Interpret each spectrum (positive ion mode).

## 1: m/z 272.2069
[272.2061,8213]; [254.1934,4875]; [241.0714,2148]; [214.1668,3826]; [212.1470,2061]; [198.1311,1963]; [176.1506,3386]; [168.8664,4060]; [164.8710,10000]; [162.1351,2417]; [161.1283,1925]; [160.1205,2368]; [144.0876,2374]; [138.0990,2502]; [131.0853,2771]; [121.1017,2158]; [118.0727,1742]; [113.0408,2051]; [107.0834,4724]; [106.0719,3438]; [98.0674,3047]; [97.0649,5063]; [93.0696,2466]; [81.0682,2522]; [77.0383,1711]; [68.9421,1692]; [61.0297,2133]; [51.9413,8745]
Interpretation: Unassigned.

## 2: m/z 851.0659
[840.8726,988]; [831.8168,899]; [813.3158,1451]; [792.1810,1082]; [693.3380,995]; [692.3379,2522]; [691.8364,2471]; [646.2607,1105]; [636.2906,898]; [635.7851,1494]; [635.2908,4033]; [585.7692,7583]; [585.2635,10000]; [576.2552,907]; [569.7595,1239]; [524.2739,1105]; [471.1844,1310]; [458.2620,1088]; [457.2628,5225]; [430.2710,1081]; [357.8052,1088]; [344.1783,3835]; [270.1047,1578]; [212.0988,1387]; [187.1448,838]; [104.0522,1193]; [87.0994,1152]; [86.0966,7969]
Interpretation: Fragments with one fitting formula: 86.0966 C5H12N+.

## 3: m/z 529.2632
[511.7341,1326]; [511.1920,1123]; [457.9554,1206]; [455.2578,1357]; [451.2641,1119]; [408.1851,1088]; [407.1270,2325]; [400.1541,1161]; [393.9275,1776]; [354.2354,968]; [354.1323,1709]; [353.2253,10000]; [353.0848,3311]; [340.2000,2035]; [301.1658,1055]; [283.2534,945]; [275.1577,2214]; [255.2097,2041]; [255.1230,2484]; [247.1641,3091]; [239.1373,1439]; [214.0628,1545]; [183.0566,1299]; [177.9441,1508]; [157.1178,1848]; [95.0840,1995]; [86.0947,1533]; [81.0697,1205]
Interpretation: Fragments with one fitting formula: 81.0697 C6H9+.

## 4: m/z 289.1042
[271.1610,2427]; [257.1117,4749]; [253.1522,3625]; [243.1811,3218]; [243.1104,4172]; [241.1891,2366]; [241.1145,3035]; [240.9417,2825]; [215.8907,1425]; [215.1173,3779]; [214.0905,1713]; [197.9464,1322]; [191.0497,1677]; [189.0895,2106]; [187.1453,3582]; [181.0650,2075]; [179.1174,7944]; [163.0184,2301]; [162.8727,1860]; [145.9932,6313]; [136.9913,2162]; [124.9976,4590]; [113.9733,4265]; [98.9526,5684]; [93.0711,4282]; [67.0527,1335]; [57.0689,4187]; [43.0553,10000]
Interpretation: Fragments with one fitting formula: 57.0689 C4H9+, 43.0553 C3H7+.

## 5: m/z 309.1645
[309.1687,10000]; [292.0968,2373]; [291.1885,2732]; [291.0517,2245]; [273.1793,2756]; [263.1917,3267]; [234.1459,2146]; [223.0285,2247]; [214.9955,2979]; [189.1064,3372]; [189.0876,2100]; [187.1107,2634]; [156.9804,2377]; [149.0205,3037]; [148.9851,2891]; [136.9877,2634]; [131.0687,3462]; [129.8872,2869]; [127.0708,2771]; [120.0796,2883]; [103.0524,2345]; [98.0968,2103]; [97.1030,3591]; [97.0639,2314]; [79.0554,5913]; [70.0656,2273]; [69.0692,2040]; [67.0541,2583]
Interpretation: Fragments with one fitting formula: 98.0968 C6H12N+, 70.0656 C4H8N+, 69.0692 C5H9+, 67.0541 C5H7+.

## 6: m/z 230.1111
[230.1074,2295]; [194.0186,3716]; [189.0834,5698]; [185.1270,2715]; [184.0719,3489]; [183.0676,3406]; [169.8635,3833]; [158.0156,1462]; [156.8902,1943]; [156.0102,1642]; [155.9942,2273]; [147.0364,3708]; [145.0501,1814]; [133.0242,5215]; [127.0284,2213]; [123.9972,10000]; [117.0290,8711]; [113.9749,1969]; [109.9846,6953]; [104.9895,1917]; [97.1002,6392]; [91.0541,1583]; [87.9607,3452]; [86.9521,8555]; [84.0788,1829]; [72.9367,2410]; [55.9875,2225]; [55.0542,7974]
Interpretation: No annotation.

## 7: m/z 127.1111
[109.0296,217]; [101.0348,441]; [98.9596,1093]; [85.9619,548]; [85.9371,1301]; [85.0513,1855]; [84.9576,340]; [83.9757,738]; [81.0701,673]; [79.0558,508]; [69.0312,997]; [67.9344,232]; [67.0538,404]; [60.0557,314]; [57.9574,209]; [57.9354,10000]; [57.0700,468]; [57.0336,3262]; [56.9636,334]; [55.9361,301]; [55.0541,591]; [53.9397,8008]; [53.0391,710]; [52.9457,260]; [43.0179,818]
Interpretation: Ion formula probably C8H15O+. This spectrum alone may not be enough to confirm it. Much of the strong signal is not assigned to this ion.

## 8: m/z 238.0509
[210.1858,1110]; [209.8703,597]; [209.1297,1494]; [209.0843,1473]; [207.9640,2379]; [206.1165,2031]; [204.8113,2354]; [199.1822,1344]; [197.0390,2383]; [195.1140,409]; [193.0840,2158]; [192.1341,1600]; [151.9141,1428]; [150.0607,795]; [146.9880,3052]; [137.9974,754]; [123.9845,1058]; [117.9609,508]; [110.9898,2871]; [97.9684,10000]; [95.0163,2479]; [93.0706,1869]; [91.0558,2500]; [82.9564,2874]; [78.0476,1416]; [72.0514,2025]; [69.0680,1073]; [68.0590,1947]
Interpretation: Ion formula probably C9H13NNaO3S+.

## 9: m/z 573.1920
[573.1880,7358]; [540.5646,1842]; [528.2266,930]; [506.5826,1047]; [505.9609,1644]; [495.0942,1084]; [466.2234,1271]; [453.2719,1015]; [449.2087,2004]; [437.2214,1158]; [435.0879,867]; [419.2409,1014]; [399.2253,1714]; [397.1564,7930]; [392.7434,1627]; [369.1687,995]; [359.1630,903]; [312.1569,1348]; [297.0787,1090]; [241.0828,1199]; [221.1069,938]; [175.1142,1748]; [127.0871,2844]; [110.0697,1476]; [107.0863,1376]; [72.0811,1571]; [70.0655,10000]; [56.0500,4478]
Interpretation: Losses from the precursor: C6H8O6 to 397.1564. Fragments with one fitting formula: 127.0871 C6H11N2O+, 107.0863 C8H11+, 72.0811 C4H10N+, 70.0655 C4H8N+, 56.0500 C3H6N+.

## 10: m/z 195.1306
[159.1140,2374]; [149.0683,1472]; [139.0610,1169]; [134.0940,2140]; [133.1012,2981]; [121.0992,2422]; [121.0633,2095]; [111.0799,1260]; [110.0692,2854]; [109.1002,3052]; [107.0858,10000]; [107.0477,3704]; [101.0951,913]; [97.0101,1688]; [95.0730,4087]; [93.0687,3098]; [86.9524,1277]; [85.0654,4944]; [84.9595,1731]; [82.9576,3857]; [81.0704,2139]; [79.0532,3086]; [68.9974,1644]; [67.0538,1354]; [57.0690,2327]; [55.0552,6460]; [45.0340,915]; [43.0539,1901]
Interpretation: Unknown.

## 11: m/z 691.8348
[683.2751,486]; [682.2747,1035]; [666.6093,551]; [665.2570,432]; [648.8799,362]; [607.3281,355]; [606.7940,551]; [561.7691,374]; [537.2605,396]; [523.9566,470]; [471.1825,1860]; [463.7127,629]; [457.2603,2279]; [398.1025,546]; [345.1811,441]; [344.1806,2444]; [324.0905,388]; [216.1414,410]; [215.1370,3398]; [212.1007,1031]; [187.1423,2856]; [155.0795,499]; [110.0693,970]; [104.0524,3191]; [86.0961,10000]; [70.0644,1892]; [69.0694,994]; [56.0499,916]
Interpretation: Fragments with one fitting formula: 86.0961 C5H12N+, 70.0644 C4H8N+, 69.0694 C5H9+, 56.0499 C3H6N+.

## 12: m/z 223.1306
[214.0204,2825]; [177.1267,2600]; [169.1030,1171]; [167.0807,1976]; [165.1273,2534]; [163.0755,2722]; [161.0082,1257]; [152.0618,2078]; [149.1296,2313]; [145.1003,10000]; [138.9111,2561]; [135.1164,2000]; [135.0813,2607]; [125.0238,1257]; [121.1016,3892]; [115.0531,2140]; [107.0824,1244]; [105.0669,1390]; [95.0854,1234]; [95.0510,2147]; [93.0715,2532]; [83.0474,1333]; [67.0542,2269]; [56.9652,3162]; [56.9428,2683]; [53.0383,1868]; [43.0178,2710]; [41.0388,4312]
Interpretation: Losses from the precursor: C2H2O3 to 149.1296. Fragments with one fitting formula: 135.1164 C10H15+, 95.0854 C7H11+, 67.0542 C5H7+, 53.0383 C4H5+, 43.0178 C2H3O+, 41.0388 C3H5+.

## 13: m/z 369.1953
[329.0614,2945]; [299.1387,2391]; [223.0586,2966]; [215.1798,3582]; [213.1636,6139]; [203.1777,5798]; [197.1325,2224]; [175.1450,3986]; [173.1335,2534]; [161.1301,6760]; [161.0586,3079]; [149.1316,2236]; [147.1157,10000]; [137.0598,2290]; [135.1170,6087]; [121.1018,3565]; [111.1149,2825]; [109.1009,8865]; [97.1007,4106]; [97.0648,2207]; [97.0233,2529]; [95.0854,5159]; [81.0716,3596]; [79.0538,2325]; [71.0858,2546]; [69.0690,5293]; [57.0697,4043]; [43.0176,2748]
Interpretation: Fragments with one fitting formula: 173.1335 C13H17+, 135.1170 C10H15+, 121.1018 C9H13+, 109.1009 C8H13+, 97.1007 C7H13+, 95.0854 C7H11+, 79.0538 C6H7+, 71.0858 C5H11+, 69.0690 C5H9+, 57.0697 C4H9+, 43.0176 C2H3O+.

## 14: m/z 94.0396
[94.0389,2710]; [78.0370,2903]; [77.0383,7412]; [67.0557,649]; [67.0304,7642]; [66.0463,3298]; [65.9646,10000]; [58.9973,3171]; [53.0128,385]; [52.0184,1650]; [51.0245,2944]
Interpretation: Ion formula probably C4H4N3+. This spectrum alone may not be enough to confirm it. Much of the strong signal is not assigned to this ion.

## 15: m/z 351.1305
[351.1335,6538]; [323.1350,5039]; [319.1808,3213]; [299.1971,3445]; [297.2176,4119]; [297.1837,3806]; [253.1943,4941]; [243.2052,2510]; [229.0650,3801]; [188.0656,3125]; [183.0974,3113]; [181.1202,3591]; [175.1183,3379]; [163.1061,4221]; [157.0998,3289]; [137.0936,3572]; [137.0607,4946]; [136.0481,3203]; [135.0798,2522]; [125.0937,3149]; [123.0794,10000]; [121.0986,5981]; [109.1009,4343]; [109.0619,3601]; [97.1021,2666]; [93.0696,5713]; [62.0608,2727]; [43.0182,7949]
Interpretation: Losses from the precursor: CO to 323.1350. Fragments with one fitting formula: 137.0607 C8H9O2+, 109.1009 C8H13+, 97.1021 C7H13+, 93.0696 C7H9+, 62.0608 C2H8NO+, 43.0182 C2H3O+.

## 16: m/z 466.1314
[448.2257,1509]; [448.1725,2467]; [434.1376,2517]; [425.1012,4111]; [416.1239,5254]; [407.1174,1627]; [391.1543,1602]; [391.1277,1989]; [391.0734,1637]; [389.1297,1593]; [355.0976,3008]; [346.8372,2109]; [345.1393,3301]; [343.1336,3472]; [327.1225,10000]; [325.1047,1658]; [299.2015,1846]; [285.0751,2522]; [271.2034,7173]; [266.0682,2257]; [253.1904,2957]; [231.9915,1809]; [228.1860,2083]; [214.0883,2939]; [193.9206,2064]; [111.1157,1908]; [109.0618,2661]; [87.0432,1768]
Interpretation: Fragments with one fitting formula: 111.1157 C8H15+, 87.0432 C4H7O2+.

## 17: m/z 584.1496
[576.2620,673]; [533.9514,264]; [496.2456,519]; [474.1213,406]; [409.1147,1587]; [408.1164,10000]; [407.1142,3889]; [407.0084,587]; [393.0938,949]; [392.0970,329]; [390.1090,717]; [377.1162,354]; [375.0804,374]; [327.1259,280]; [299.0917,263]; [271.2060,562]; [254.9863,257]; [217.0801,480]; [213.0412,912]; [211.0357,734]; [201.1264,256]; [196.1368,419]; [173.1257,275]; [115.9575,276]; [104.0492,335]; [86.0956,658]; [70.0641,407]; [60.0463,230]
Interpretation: Losses from the precursor: C6H8O6 to 408.1164. Fragments with one fitting formula: 86.0956 C5H12N+.

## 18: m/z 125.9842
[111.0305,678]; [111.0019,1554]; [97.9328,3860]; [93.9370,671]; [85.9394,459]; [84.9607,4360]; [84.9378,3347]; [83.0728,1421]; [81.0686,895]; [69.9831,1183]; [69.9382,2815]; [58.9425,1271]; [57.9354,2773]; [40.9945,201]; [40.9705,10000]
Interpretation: Reads as inorganic or metal-containing ion. Confidence 0.80.

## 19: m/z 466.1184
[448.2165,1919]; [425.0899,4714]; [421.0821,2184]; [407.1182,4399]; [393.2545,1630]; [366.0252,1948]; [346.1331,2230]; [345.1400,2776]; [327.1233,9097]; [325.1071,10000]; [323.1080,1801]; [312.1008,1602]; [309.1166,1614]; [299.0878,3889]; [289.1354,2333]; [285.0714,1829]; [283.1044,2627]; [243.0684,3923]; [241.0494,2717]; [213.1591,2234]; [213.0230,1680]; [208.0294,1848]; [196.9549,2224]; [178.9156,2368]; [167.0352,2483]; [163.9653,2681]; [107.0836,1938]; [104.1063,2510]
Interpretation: Fragments with one fitting formula: 104.1063 C5H14NO+.

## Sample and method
Species: Homo sapiens
MS platform: 6545 Q-TOF LC/MS
Project: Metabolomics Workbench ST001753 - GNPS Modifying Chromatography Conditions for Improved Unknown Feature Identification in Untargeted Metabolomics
Tags: GNPS
